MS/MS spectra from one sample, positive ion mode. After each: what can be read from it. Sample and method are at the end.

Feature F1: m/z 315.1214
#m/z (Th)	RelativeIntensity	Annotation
105.0330	100	C7H5O+ benzoyl
124.1089	6
137.0964	9	C9H13O+
149.0585	78	C9H9O2+
187.0615	7
198.0939	11
203.0667	10
206.0767	7
313.1951	6
313.2293	7
Result: Likely Diethylene glycol dibenzoate, O=C(OCCOCCOC(=O)c1ccccc1)c1ccccc1 (C18H18O5, [M+H]+). It comes off at 497 s.
Candidates for C18H18O5 [M+H]+, with the chance of each: Diethylene glycol dibenzoate, O=C(OCCOCCOC(=O)c1ccccc1)c1ccccc1 (71%) | 2-[2-(2-benzoyloxyethoxy)ethyl]benzoic acid, O=C(OCCOCCc1ccccc1C(=O)O)c1ccccc1 (6%) | none of these (23%)

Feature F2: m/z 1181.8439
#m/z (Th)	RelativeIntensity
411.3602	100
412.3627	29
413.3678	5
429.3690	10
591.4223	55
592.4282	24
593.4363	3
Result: Composition C70H117O14+; not identified further. Much of the strong signal is not assigned to this ion. It comes off at 498 s.

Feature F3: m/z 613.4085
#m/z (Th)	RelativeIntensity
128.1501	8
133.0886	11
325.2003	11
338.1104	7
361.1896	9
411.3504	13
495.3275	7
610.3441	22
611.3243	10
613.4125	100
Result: No confident match or formula. It comes off at 499 s.

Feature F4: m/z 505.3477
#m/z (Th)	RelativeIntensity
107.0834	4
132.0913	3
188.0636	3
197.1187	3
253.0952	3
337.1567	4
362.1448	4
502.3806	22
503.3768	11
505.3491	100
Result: Tentative composition C30H49O6+. A better scan would help confirm this. It comes off at 499 s.

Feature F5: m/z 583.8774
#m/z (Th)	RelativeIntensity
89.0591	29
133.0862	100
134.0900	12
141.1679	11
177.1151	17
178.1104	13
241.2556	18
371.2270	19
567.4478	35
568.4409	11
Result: Small ions: 133.0862 C6H13O3+, 89.0591 C4H9O2+. It comes off at 501 s.

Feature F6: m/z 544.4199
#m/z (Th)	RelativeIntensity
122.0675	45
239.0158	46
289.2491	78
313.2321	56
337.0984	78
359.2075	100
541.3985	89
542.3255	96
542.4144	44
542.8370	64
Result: Tentative composition C30H58NO7+. A better scan would help confirm this. Much of the strong signal is not assigned to this ion. It comes off at 502 s.

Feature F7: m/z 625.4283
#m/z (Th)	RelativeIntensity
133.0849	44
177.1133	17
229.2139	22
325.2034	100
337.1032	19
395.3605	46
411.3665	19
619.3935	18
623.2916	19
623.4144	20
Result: Tentative composition C35H61O9+. A better scan would help confirm this. It comes off at 502 s.

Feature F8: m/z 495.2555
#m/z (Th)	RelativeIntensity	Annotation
89.0591	14	C4H9O2+
103.0771	11
119.0869	11
140.1082	8
147.1048	10
205.0224	14
383.1268	30
439.1913	82	C20H32NaO9+ loss of C4H8
477.3337	9
495.2566	100	C24H40NaO9+ precursor
Result: Tentative composition C24H40NaO9+. This ion alone may not settle the call. It comes off at 503 s.

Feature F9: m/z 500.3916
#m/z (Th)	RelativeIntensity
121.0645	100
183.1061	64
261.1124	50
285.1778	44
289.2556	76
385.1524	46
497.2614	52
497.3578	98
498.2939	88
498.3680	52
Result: Tentative composition C28H54NO6+. A better scan would help confirm this. It comes off at 503 s.

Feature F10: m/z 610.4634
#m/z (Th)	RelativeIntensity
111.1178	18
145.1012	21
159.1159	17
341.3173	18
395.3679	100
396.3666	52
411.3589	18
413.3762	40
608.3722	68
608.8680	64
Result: Composition C35H64NO7+; not identified further. A better scan would help confirm this. It comes off at 505 s.

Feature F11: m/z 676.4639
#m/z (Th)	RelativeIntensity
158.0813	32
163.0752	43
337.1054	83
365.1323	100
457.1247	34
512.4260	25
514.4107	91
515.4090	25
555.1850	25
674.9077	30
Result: Precursor loses C6H10O5 to 514.4107. Small ions: 158.0813 C7H12NO3+. It comes off at 509 s.

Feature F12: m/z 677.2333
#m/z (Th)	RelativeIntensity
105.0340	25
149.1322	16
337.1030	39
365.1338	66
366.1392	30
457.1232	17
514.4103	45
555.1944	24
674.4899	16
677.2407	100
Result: Small ions: 149.1322 C11H17+. It comes off at 511 s.

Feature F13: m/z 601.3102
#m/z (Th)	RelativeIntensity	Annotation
179.0675	18	C8H12NaO3+
259.0333	35	C8H13NaO6P+
315.0952	73	C12H21NaO6P+
443.1779	9	C19H33NaO8P+
471.1736	17	C20H33NaO9P+
499.2419	25
501.2619	11	C25H42O8P+
527.2385	23	C24H41NaO9P+ loss of C4H10O
545.2471	25	C24H43NaO10P+ loss of C4H8
601.3096	100	C28H51NaO10P+ precursor
Result: Likely formula C28H51O10P ([M+Na]+, ion C28H51NaO10P+). It comes off at 511 s.

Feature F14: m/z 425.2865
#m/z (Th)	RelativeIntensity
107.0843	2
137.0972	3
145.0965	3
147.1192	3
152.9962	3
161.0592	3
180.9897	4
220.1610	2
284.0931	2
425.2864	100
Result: Tentative composition C22H42NaO6+. A better scan would help confirm this. It comes off at 511 s.

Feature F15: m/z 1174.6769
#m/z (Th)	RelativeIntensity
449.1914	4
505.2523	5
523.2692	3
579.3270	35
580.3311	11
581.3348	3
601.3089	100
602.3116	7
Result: Tentative composition C56H106NO20P2+. This ion alone may not settle the call. Much of the strong signal is not assigned to this ion. It comes off at 513 s.

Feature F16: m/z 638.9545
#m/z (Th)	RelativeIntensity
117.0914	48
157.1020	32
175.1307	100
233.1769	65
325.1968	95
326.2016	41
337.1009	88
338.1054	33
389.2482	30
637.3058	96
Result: Small ions: 117.0914 C6H13O2+. It comes off at 513 s.

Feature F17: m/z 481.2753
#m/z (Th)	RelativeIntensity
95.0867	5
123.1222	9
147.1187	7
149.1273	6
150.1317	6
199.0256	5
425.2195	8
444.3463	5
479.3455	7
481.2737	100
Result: Tentative composition C24H42NaO8+. This ion alone may not settle the call. It comes off at 514 s.

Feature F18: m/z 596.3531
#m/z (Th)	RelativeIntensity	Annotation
180.9888	41	C4H6O6P+
198.9991	11	C4H8O7P+
234.9990	23	C7H8O7P+
237.0508	11	C8H14O6P+
244.9827	14	C8H6O7P+
262.9939	100	C8H8O8P+
263.9965	9
319.0575	18
393.1288	7
449.1900	8
Result: Tentative composition C28H55NO10P+. It comes off at 515 s.

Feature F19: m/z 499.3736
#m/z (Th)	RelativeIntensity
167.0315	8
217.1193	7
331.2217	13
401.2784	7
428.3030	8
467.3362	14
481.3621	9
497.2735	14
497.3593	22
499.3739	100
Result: Tentative composition C30H52NaO4+. A better scan would help confirm this. It comes off at 518 s.

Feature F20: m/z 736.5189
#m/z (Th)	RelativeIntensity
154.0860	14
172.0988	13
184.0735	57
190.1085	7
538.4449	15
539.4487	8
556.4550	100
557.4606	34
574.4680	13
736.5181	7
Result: Precursor loses C6H10O5 to 574.4680, C6H12O6 to 556.4550. Small ions: 154.0860 C8H12NO2+. It comes off at 519 s.

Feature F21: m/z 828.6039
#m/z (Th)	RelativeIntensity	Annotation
89.0604	8	C4H9O2+
133.0838	5
184.0714	14
309.2784	100	C20H37O2+
310.2776	20
337.1056	7
353.3100	6
811.5706	5
812.5770	5
826.6121	7
Result: Likely formula C42H82O14 ([M+NH4]+, ion C42H86NO14+). A better scan would help confirm this. It comes off at 524 s.
Candidates for C42H82O14 [M+NH4]+, with the chance of each: CCCCCCCCC=CCCCCCCCC(=O)OCCOCCOCCOCCOCCOCCOCCOCCOCCOCCOCCOCCO (46%) | CCCCCCCCC=CCCCCCCCC(=O)C(O)COCCOCCOCCOCCOCCOCCOCCOCCOCCOCCOCCO (4%) | none of these (50%)

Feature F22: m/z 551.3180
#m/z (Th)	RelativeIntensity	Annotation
421.1799	3	C20H30NaO8+
449.2495	17	C23H38NaO7+
450.2514	3
451.2628	3
477.2430	11	C24H38NaO8+ loss of C4H10O
478.2483	4
495.2539	6	C24H40NaO9+ loss of C4H8
496.2631	3	C24H41NaO9+•
549.3019	6
551.3179	100	C28H48NaO9+ precursor
Result: Likely formula C28H48O9 ([M+Na]+, ion C28H48NaO9+). This ion alone may not settle the call. It comes off at 525 s.

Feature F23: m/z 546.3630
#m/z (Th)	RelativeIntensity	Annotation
177.0547	26	C10H9O3+
179.0691	20	C10H11O3+
207.0650	19	C11H11O4+
223.0587	54	C11H11O5+
241.0695	12	C11H13O6+
251.0547	100	C12H11O6+
252.0587	10
269.0654	24	C12H13O7+
279.1200	9
325.1257	14
Result: Likely formula C28H48O9 ([M+NH4]+, ion C28H52NO9+). It comes off at 525 s.

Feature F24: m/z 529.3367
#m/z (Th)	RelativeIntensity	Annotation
177.0550	66	C10H9O3+
179.0712	39
195.0658	30
207.0647	25	C11H11O4+
223.0584	100	C11H11O5+
224.0600	15
241.0723	18
251.0546	90	C12H11O6+
269.0654	25	C12H13O7+
279.1204	26	C15H19O5+
Result: Tentative composition C28H49O9+. This ion alone may not settle the call. It comes off at 525 s.

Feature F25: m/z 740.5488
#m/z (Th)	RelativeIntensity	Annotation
133.0851	14	C6H13O3+
140.0803	3
167.1105	5
184.0725	16	C9H12O4+•
265.2459	3
309.2792	100	C20H37O2+
310.2797	25
557.4578	6
737.5779	3
740.5507	5	C38H78NO12+ precursor
Result: Likely formula C38H74O12 ([M+NH4]+, ion C38H78NO12+). A better scan would help confirm this. It comes off at 529 s.
Candidates for C38H74O12 [M+NH4]+, with the chance of each: CCCCCCCCC=CCCCCCCCC(=O)OCCOCCOCCOCCOCCOCCOCCOCCOCCOCCO (in silico) (20%) | none of these (80%)

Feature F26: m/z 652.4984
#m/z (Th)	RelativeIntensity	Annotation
133.0861	3
309.2776	100	C20H37O2+
310.2791	20
311.2852	4
337.1048	11
338.1069	3
Result: [M+NH4]+ of C34H66O10; a weak lead is CCCCCCCCC=CCCCCCCCC(=O)OCCOCCOCCOCCOCCOCCOCCOCCO or something close to it. Likely class: Fatty Acyls. It comes off at 532 s.
Candidates for C34H66O10 [M+NH4]+, with the chance of each: CCCCCCCCC=CCCCCCCCC(=O)OCCOCCOCCOCCOCCOCCOCCOCCO (59%) | none of these (41%)

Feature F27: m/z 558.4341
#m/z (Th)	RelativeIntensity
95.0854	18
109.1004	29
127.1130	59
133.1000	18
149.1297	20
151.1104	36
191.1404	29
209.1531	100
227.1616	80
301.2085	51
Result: Tentative composition C31H60NO7+. A better scan would help confirm this. It comes off at 535 s.

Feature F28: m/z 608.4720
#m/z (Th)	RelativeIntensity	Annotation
89.0596	3
147.1135	3
173.0891	3
187.1499	3
309.2789	100	C20H37O2+
310.2800	24
395.3728	6
497.1982	5
553.2609	9
606.3975	3
Result: Likely formula C32H62O9 ([M+NH4]+, ion C32H66NO9+). A better scan would help confirm this. It comes off at 536 s.
Candidates for C32H62O9 [M+NH4]+, with the chance of each: CCCCCCCCC=CCCCCCCCC(=O)OCCOCCOCCOCCOCCOCCOCCO (in silico) (17%) | none of these (83%)

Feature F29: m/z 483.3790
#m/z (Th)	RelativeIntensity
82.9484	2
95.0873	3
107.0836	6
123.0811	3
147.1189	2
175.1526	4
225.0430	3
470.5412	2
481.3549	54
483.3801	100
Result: Tentative composition C30H52NaO3+. A better scan would help confirm this. It comes off at 539 s.

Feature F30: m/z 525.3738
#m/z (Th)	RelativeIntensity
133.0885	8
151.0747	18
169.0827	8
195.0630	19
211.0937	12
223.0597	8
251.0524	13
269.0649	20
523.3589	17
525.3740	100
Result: Tentative composition C28H54NaO7+. This ion alone may not settle the call. It comes off at 541 s.

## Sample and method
Acquired on: maXis
Study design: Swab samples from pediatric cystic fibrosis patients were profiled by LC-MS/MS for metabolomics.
Method: maXis LC-MS/MS
Run type: blank
Project: Pediatric CF samples
